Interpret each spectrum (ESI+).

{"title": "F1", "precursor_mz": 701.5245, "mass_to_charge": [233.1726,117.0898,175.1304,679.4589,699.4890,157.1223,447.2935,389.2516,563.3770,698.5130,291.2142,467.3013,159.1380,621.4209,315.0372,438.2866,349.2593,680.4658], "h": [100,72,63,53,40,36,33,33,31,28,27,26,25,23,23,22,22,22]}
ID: By mass alone: 159.1380 C9H19O2+, 157.1223 C9H17O2+. Eluted at 9.9 min.

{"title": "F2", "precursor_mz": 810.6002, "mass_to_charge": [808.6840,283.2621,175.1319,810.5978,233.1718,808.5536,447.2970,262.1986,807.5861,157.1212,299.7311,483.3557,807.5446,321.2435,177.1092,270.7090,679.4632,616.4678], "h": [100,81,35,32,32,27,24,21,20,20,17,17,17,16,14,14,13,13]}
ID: Tentative composition C46H85NO8P+. This scan alone may not settle the call. Eluted at 10.0 min.

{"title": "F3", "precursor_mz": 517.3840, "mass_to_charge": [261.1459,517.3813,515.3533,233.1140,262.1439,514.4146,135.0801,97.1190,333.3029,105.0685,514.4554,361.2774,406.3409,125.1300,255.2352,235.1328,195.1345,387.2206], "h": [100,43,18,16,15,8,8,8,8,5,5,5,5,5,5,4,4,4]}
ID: C30H54NaO5+; most likely C30H54O5 as [M+Na]+. No structure assigned. This scan alone may not settle the call. Eluted at 9.9 min.

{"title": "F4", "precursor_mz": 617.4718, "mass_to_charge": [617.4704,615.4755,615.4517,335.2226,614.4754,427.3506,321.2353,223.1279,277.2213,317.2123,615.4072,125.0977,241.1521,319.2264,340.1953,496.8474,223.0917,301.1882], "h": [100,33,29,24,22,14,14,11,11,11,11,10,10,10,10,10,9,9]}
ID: Tentative composition C36H66NaO6+. This scan alone may not settle the call. Eluted at 9.9 min.

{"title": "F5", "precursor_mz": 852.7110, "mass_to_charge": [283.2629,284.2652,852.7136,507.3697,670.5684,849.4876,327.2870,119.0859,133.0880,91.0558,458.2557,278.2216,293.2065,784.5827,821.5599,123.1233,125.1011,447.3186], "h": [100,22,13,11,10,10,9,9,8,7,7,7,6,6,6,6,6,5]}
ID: By mass alone: 119.0859 C9H11+. Eluted at 9.9 min.

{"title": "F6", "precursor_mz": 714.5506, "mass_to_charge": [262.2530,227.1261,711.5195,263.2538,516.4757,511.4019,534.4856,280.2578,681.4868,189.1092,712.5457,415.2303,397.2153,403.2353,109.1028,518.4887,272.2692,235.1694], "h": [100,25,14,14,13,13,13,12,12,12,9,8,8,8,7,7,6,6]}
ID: Losses from the precursor: C6H12O6 to 534.4856. Probably HexCer 34:2;O3, C40H75NO9, as [M+H]+. This scan alone may not settle the call. Eluted at 10.1 min.

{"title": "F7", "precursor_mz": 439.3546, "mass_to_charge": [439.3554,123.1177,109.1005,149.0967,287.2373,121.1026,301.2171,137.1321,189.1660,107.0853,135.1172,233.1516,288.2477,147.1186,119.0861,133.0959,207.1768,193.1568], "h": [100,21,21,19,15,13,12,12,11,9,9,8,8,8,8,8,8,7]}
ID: Main product ions: 287.2373 C20H31O+, 137.1321 C10H17+, 109.1005 C8H13+. Ion formula C30H47O2+; adduct and structure open. Eluted at 9.6 min.

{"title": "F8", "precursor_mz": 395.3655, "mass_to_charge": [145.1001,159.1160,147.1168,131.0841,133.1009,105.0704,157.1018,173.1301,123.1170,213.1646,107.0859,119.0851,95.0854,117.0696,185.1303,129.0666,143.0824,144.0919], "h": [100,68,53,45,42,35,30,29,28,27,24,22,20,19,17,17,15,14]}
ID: Fragment formulas: 159.1160 C12H15+, 145.1001 C11H13+. Tentative composition C29H47+. Likely class: Steroids and steroid derivatives. Eluted at 9.9 min.
Possible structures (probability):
- Ikshusterol, CCC(CCC(C)C1CCC2C3C(O)C=C4CC(O)CCC4(C)C3CCC12C)C(C)C as [M+H-2H2O]+: 19%
- Stigmast-4-ene-3,6-diol, CCC(CCC(C)C1CCC2C3CC(O)C4=CC(O)CCC4(C)C3CCC12C)C(C)C as [M+H-2H2O]+: 4%
- CCC(CCC(C)C1CCC2C3C=CC4=CC=CCC4(C)C3CCC12C)C(C)C as [M+H]+: 4%
- none of these: 73%

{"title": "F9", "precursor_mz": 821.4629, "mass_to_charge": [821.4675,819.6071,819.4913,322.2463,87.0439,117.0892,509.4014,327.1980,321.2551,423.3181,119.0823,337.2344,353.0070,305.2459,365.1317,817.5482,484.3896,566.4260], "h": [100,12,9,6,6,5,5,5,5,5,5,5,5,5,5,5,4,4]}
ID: Tentative composition C42H70NaO14+. This scan alone may not settle the call. Eluted at 9.9 min.

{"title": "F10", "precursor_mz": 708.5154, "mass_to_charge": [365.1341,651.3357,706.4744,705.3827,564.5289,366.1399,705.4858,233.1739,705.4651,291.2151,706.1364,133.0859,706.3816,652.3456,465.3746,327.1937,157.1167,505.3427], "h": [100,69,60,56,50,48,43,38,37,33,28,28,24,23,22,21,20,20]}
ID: Peaks explained: 365.1341 C15H26O8P+, 291.2151 C15H31O5+, 233.1739 C12H25O4+. Tentative composition C37H75NO9P+. Eluted at 9.6 min.

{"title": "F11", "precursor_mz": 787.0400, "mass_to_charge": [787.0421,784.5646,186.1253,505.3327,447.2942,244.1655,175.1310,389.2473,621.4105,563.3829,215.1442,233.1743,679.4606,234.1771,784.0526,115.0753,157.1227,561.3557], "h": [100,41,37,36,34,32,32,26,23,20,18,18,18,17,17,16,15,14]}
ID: By mass alone: 157.1227 C9H17O2+, 115.0753 C6H11O2+. Eluted at 9.8 min.

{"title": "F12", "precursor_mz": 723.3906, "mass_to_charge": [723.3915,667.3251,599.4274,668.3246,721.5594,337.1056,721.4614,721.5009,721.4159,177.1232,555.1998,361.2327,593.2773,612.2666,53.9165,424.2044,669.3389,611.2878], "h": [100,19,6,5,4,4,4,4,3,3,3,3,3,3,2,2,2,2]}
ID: Unknown. Eluted at 9.8 min.

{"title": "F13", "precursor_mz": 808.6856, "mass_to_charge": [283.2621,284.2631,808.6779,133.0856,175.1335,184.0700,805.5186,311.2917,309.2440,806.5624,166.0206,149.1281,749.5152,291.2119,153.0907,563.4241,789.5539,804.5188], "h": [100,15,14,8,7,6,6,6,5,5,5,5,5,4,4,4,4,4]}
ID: Tentatively CCCCCCCCCCCCCCCC(=O)OCCOCCOCCOCCOCCOCCOCCOCCOCCCCCCCCCCCCC or a related isomer (C45H90O10, [M+NH4]+). This scan alone may not settle the call. Eluted at 9.9 min.
Possible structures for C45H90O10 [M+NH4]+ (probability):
- CCCCCCCCCCCCCCCC(=O)OCCOCCOCCOCCOCCOCCOCCOCCOCCCCCCCCCCCCC: 68%
- none of these: 32%

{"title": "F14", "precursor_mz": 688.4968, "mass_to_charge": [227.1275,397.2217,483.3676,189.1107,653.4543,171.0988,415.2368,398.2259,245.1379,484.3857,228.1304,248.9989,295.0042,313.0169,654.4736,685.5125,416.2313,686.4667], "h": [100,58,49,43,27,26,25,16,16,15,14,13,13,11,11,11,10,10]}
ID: Ion formula C37H70NO10+; adduct and structure open. This scan alone may not settle the call. Eluted at 9.6 min.

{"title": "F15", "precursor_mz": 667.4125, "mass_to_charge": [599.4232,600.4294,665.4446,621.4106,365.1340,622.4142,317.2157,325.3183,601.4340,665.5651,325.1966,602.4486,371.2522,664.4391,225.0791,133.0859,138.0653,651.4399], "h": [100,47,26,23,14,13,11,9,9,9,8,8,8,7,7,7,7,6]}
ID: Tentative composition C38H60NaO8+. This scan alone may not settle the call. Eluted at 9.8 min.

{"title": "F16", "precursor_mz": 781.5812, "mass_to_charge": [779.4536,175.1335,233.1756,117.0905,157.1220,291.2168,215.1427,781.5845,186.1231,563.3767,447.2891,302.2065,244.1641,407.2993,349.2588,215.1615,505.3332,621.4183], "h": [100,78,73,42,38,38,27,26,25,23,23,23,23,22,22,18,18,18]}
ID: By mass alone: 157.1220 C9H17O2+. Eluted at 9.8 min.

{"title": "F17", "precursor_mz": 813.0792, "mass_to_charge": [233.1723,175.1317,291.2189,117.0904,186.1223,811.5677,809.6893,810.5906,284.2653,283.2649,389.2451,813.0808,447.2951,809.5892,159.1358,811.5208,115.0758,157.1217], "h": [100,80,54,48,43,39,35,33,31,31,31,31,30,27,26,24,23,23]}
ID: By mass alone: 115.0758 C6H11O2+. Eluted at 10.0 min.

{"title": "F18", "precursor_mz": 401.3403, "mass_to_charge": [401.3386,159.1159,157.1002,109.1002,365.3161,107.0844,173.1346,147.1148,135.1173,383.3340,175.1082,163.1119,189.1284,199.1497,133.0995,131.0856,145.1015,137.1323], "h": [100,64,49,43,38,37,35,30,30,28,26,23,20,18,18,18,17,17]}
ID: Peaks explained: 163.1119 C11H15O+, 159.1159 C12H15+, 157.1002 C12H13+, 135.1173 C10H15+, 109.1002 C8H13+, 107.0844 C8H11+. Ion formula C27H45O2+; adduct and structure open. Eluted at 9.6 min.

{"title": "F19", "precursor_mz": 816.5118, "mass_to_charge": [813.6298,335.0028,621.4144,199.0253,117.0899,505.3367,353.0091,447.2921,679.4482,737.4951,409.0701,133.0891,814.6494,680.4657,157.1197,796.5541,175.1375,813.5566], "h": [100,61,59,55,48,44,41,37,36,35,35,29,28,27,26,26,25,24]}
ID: Tentative composition C42H74NO14+. This scan alone may not settle the call. Eluted at 10.0 min.

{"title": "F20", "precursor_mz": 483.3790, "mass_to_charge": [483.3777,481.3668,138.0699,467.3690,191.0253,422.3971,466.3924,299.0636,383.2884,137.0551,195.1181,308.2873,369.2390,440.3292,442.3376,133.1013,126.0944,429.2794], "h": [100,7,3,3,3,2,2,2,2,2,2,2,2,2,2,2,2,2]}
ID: Tentative composition C30H52NaO3+. This scan alone may not settle the call. Eluted at 9.6 min.

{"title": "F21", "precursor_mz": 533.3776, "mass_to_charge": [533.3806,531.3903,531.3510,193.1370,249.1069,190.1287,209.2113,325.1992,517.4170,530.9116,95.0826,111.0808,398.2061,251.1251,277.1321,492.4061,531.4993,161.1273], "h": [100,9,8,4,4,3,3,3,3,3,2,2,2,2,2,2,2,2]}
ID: Tentative composition C30H54NaO6+. This ion alone may not settle the call. Eluted at 10.0 min.

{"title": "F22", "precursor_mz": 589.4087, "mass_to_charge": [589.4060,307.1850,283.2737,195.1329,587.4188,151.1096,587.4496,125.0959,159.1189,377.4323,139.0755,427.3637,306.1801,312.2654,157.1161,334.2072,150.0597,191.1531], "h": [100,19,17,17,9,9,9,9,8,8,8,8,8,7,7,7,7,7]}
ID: Tentative composition C35H57O7+. This scan alone may not settle the call. Eluted at 10.0 min.

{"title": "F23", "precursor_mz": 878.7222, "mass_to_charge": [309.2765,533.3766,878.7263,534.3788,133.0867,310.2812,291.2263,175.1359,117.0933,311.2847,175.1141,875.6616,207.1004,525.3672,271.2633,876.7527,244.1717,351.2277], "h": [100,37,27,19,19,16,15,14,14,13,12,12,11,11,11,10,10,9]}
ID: Peaks explained: 534.3788 C31H52NO6+, 309.2765 C20H37O2+. Tentative composition C56H96NO6+. Eluted at 10.0 min.

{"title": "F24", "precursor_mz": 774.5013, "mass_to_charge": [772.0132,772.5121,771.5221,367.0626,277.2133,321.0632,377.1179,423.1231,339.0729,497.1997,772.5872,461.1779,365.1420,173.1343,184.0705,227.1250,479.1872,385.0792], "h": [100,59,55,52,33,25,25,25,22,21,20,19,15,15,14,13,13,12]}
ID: Tentative composition C44H73NO8P+. This scan alone may not settle the call. Eluted at 10.0 min.

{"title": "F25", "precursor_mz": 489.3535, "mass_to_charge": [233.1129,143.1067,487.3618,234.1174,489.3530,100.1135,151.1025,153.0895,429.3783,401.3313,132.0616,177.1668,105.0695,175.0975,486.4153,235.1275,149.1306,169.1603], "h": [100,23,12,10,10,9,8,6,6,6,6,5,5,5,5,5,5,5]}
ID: C28H50NaO5+; most likely C28H50O5 as [M+Na]+. No structure assigned. This scan alone may not settle the call. Eluted at 9.8 min.

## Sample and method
Organism or sample type: Homo sapiens
Acquired on: maXis
Study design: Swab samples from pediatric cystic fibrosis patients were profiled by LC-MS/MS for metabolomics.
Method: maXis LC-MS/MS
Clinical group: pediatric cystic fibrosis
Project: Pediatric CF samples
